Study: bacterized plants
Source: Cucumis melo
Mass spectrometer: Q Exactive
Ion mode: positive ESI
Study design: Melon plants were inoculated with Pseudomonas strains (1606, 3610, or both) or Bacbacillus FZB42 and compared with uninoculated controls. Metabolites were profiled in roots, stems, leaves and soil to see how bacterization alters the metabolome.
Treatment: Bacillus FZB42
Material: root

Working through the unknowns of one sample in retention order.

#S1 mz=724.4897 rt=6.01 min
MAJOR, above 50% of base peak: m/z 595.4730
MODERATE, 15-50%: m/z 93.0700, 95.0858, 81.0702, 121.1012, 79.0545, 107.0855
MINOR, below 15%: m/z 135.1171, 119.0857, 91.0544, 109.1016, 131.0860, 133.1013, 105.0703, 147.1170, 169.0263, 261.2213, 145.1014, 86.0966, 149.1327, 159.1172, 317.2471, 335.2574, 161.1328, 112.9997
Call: Tentative composition C40H71NO8P+.
Annotated peaks: 79.0545 = C6H7+; 81.0702 = C6H9+; 91.0544 = C7H7+; 93.0700 = C7H9+; 95.0858 = C7H11+; 105.0703 = C8H9+; 107.0855 = C8H11+; 109.1016 = C8H13+; 112.9997 = CH6O4P+; 119.0857 = C9H11+; 121.1012 = C9H13+; 131.0860 = C10H11+; 133.1013 = C10H13+; 135.1171 = C10H15+; 145.1014 = C11H13+; 147.1170 = C11H15+; 149.1327 = C11H17+; 159.1172 = C12H15+; 161.1328 = C12H17+; 169.0263 = C4H10O5P+; 261.2213 = C18H29O+; 317.2471 = C21H33O2+; 335.2574 = C21H35O3+; 595.4730 = C39H63O4+

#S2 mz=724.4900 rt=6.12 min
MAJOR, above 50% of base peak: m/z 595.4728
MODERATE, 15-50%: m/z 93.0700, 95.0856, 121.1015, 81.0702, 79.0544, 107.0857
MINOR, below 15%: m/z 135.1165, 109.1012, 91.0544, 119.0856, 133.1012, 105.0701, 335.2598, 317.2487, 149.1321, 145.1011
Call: Tentative composition C40H71NO8P+.
Annotated peaks: 79.0544 = C6H7+; 81.0702 = C6H9+; 91.0544 = C7H7+; 93.0700 = C7H9+; 95.0856 = C7H11+; 105.0701 = C8H9+; 107.0857 = C8H11+; 109.1012 = C8H13+; 119.0856 = C9H11+; 121.1015 = C9H13+; 133.1012 = C10H13+; 135.1165 = C10H15+; 145.1011 = C11H13+; 149.1321 = C11H17+; 317.2487 = C21H33O2+; 335.2598 = C21H35O3+; 595.4728 = C39H63O4+

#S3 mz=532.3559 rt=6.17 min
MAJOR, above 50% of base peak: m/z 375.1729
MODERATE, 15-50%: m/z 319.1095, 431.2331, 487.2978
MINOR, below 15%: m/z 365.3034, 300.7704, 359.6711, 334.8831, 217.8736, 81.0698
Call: Losses from the precursor: C2H7N to 487.2978. Ranked ion formulas (unconfirmed): C31H51NO4P+, score 0.25. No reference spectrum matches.

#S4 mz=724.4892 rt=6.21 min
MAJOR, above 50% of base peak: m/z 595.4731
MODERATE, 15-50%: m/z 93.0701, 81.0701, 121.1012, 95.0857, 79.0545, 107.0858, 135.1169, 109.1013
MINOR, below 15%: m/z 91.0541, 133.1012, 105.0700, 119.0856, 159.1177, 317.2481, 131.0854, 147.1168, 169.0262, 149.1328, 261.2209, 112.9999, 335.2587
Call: [M+NH4]+ of C40H67O8P; probably CCC=CCC=CCC=CCCCCCCCC(=O)OCC(COP(=O)(O)OC)OC(=O)CCCCCCCC=CCC=CCC=CCC or a near isomer.
Possible structures for C40H67O8P [M+NH4]+ (probability): 81% CCC=CCC=CCC=CCCCCCCCC(=O)OCC(COP(=O)(O)OC)OC(=O)CCCCCCCC=CCC=CCC=CCC; 19% none of these
Annotated peaks: 79.0545 = C6H7+; 81.0701 = C6H9+; 91.0541 = C7H7+; 93.0701 = C7H9+; 95.0857 = C7H11+; 105.0700 = C8H9+; 107.0858 = C8H11+; 109.1013 = C8H13+; 112.9999 = CH6O4P+; 119.0856 = C9H11+; 121.1012 = C9H13+; 131.0854 = C10H11+; 133.1012 = C10H13+; 135.1169 = C10H15+; 147.1168 = C11H15+; 149.1328 = C11H17+; 159.1177 = C12H15+; 169.0262 = C4H10O5P+; 261.2209 = C18H29O+; 317.2481 = C21H33O2+; 335.2587 = C21H35O3+; 595.4731 = C39H63O4+

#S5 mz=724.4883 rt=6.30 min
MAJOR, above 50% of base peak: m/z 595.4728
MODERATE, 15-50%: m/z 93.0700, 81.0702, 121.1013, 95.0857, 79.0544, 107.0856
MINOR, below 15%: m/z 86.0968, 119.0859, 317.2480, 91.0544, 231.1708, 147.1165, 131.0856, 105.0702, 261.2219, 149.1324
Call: [M+NH4]+ of C40H67O8P; probably CCC=CCC=CCC=CCCCCCCCC(=O)OCC(COP(=O)(O)OC)OC(=O)CCCCCCCC=CCC=CCC=CCC or a near isomer.
Possible structures for C40H67O8P [M+NH4]+ (probability): 79% CCC=CCC=CCC=CCCCCCCCC(=O)OCC(COP(=O)(O)OC)OC(=O)CCCCCCCC=CCC=CCC=CCC; 21% none of these
Annotated peaks: 79.0544 = C6H7+; 81.0702 = C6H9+; 91.0544 = C7H7+; 93.0700 = C7H9+; 95.0857 = C7H11+; 105.0702 = C8H9+; 107.0856 = C8H11+; 119.0859 = C9H11+; 121.1013 = C9H13+; 131.0856 = C10H11+; 147.1165 = C11H15+; 149.1324 = C11H17+; 261.2219 = C18H29O+; 317.2480 = C21H33O2+; 595.4728 = C39H63O4+

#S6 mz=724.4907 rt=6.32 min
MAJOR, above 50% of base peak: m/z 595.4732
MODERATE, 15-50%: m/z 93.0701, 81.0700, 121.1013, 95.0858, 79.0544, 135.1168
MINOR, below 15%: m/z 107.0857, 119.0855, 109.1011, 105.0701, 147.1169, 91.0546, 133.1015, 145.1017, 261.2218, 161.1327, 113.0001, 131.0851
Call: [M+NH4]+ of C40H67O8P; probably CCC=CCC=CCC=CCCCCCCCC(=O)OCC(COP(=O)(O)OC)OC(=O)CCCCCCCC=CCC=CCC=CCC or a near isomer.
Possible structures for C40H67O8P [M+NH4]+ (probability): 80% CCC=CCC=CCC=CCCCCCCCC(=O)OCC(COP(=O)(O)OC)OC(=O)CCCCCCCC=CCC=CCC=CCC; 20% none of these
Annotated peaks: 79.0544 = C6H7+; 81.0700 = C6H9+; 91.0546 = C7H7+; 93.0701 = C7H9+; 95.0858 = C7H11+; 105.0701 = C8H9+; 107.0857 = C8H11+; 109.1011 = C8H13+; 113.0001 = CH6O4P+; 119.0855 = C9H11+; 121.1013 = C9H13+; 131.0851 = C10H11+; 133.1015 = C10H13+; 135.1168 = C10H15+; 145.1017 = C11H13+; 147.1169 = C11H15+; 161.1327 = C12H17+; 261.2218 = C18H29O+; 595.4732 = C39H63O4+

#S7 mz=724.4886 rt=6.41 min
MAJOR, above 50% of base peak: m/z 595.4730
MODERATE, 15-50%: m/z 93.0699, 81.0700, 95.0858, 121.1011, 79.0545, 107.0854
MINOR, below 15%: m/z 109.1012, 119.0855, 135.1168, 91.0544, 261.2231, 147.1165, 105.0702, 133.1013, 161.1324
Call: [M+NH4]+ of C40H67O8P; probably CCC=CCC=CCC=CCCCCCCCC(=O)OCC(COP(=O)(O)OC)OC(=O)CCCCCCCC=CCC=CCC=CCC or a near isomer.
Possible structures for C40H67O8P [M+NH4]+ (probability): 81% CCC=CCC=CCC=CCCCCCCCC(=O)OCC(COP(=O)(O)OC)OC(=O)CCCCCCCC=CCC=CCC=CCC; 19% none of these
Annotated peaks: 79.0545 = C6H7+; 81.0700 = C6H9+; 91.0544 = C7H7+; 93.0699 = C7H9+; 95.0858 = C7H11+; 105.0702 = C8H9+; 107.0854 = C8H11+; 109.1012 = C8H13+; 119.0855 = C9H11+; 121.1011 = C9H13+; 133.1013 = C10H13+; 135.1168 = C10H15+; 147.1165 = C11H15+; 161.1324 = C12H17+; 595.4730 = C39H63O4+

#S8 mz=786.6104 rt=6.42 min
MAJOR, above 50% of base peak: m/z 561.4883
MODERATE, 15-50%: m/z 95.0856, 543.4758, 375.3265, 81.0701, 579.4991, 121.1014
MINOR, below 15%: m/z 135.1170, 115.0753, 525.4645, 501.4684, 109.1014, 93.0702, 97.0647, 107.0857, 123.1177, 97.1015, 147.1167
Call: Low-mass fragments fit 135.1170 C10H15+, 121.1014 C9H13+, 115.0753 C6H11O2+, 109.1014 C8H13+, 107.0857 C8H11+, 97.1015 C7H13+, 97.0647 C6H9O+, 95.0856 C7H11+, 93.0702 C7H9+, 81.0701 C6H9+. No formula scored well. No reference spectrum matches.

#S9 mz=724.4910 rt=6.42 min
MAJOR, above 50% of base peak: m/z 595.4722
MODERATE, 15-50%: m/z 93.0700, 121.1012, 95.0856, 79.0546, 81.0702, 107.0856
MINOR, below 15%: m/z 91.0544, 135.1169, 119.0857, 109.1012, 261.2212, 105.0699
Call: [M+NH4]+ of C40H67O8P; probably CCC=CCC=CCC=CCCCCCCCC(=O)OCC(COP(=O)(O)OC)OC(=O)CCCCCCCC=CCC=CCC=CCC or a near isomer.
Possible structures for C40H67O8P [M+NH4]+ (probability): 80% CCC=CCC=CCC=CCCCCCCCC(=O)OCC(COP(=O)(O)OC)OC(=O)CCCCCCCC=CCC=CCC=CCC; 20% none of these
Annotated peaks: 79.0546 = C6H7+; 81.0702 = C6H9+; 91.0544 = C7H7+; 93.0700 = C7H9+; 95.0856 = C7H11+; 105.0699 = C8H9+; 107.0856 = C8H11+; 109.1012 = C8H13+; 119.0857 = C9H11+; 121.1012 = C9H13+; 135.1169 = C10H15+; 261.2212 = C18H29O+

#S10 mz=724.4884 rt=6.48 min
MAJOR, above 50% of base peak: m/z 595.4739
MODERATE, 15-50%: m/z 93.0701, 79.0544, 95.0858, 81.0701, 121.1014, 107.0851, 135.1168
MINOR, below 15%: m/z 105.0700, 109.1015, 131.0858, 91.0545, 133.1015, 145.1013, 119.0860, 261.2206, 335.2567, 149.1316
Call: [M+NH4]+ of C40H67O8P; probably CCC=CCC=CCC=CCCCCCCCC(=O)OCC(COP(=O)(O)OC)OC(=O)CCCCCCCC=CCC=CCC=CCC or a near isomer.
Possible structures for C40H67O8P [M+NH4]+ (probability): 80% CCC=CCC=CCC=CCCCCCCCC(=O)OCC(COP(=O)(O)OC)OC(=O)CCCCCCCC=CCC=CCC=CCC; 20% none of these
Annotated peaks: 79.0544 = C6H7+; 81.0701 = C6H9+; 91.0545 = C7H7+; 93.0701 = C7H9+; 95.0858 = C7H11+; 105.0700 = C8H9+; 107.0851 = C8H11+; 109.1015 = C8H13+; 119.0860 = C9H11+; 121.1014 = C9H13+; 131.0858 = C10H11+; 133.1015 = C10H13+; 135.1168 = C10H15+; 145.1013 = C11H13+; 149.1316 = C11H17+; 261.2206 = C18H29O+; 595.4739 = C39H63O4+

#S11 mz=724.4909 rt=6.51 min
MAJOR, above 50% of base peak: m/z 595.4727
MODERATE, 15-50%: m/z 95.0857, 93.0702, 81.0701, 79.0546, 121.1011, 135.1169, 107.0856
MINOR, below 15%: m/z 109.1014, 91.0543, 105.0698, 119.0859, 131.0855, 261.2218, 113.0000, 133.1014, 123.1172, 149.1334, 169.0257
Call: Tentative composition C40H71NO8P+.
Annotated peaks: 79.0546 = C6H7+; 81.0701 = C6H9+; 91.0543 = C7H7+; 93.0702 = C7H9+; 95.0857 = C7H11+; 105.0698 = C8H9+; 107.0856 = C8H11+; 109.1014 = C8H13+; 113.0000 = CH6O4P+; 119.0859 = C9H11+; 121.1011 = C9H13+; 123.1172 = C9H15+; 131.0855 = C10H11+; 133.1014 = C10H13+; 135.1169 = C10H15+; 149.1334 = C11H17+; 169.0257 = C4H10O5P+; 261.2218 = C18H29O+

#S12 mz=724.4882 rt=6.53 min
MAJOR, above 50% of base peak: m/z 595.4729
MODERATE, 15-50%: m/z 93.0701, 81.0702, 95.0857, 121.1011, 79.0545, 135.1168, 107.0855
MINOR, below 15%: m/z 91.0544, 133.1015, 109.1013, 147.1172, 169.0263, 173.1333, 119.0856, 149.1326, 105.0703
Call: [M+NH4]+ of C40H67O8P; probably CCC=CCC=CCC=CCCCCCCCC(=O)OCC(COP(=O)(O)OC)OC(=O)CCCCCCCC=CCC=CCC=CCC or a near isomer.
Possible structures for C40H67O8P [M+NH4]+ (probability): 80% CCC=CCC=CCC=CCCCCCCCC(=O)OCC(COP(=O)(O)OC)OC(=O)CCCCCCCC=CCC=CCC=CCC; 20% none of these
Annotated peaks: 79.0545 = C6H7+; 81.0702 = C6H9+; 91.0544 = C7H7+; 93.0701 = C7H9+; 95.0857 = C7H11+; 105.0703 = C8H9+; 107.0855 = C8H11+; 109.1013 = C8H13+; 119.0856 = C9H11+; 121.1011 = C9H13+; 133.1015 = C10H13+; 135.1168 = C10H15+; 147.1172 = C11H15+; 149.1326 = C11H17+; 169.0263 = C4H10O5P+; 173.1333 = C13H17+; 595.4729 = C39H63O4+

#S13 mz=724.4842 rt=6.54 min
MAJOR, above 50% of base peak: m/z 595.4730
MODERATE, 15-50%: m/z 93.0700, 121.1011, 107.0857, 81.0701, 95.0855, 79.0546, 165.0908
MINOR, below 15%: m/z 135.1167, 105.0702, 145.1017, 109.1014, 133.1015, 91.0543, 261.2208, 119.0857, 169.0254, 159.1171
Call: Low-mass fragments fit 145.1017 C11H13+, 135.1167 C10H15+, 133.1015 C10H13+, 121.1011 C9H13+, 109.1014 C8H13+, 107.0857 C8H11+, 105.0702 C8H9+, 95.0855 C7H11+, 93.0700 C7H9+, 81.0701 C6H9+, 79.0546 C6H7+. No formula scored well. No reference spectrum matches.

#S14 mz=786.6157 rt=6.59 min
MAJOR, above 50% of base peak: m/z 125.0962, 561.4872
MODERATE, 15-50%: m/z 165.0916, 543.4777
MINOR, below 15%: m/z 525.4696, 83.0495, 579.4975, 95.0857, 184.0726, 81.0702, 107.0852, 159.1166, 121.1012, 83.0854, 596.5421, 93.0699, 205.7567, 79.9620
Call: Low-mass fragments fit 165.0916 C10H13O2+, 159.1166 C12H15+, 125.0962 C8H13O+, 121.1012 C9H13+, 107.0852 C8H11+, 95.0857 C7H11+, 83.0854 C6H11+, 83.0495 C5H7O+, 81.0702 C6H9+. No formula scored well. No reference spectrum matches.

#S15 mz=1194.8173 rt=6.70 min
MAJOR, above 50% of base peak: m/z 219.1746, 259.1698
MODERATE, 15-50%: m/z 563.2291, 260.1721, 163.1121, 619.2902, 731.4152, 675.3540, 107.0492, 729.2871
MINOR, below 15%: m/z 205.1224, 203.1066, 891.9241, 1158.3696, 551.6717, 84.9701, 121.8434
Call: Low-mass fragments fit 163.1121 C11H15O+, 107.0492 C7H7O+. No formula scored well. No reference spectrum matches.

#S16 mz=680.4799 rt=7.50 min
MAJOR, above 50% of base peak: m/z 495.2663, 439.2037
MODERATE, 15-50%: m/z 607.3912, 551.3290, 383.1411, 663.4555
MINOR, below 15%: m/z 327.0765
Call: Likely Tris(2,4-di-tert-butylphenyl)phosphate, CC(C)(C)c1ccc(OP(=O)(Oc2ccc(C(C)(C)C)cc2C(C)(C)C)Oc2ccc(C(C)(C)C)cc2C(C)(C)C)c(C(C)(C)C)c1 (C42H63O4P, [M+NH4]+).
Possible structures for C42H63O4P [M+NH4]+ (probability): 84% Tris(2,4-di-tert-butylphenyl)phosphate, CC(C)(C)c1ccc(OP(=O)(Oc2ccc(C(C)(C)C)cc2C(C)(C)C)Oc2ccc(C(C)(C)C)cc2C(C)(C)C)c(C(C)(C)C)c1; 16% none of these
Annotated peaks: 383.1411 = C22H24O4P+; 439.2037 = C26H32O4P+; 495.2663 = C30H40O4P+; 551.3290 = C34H48O4P+; 607.3912 = C38H56O4P+ (loss of C4H11N); 663.4555 = C42H64O4P+ (loss of NH3)
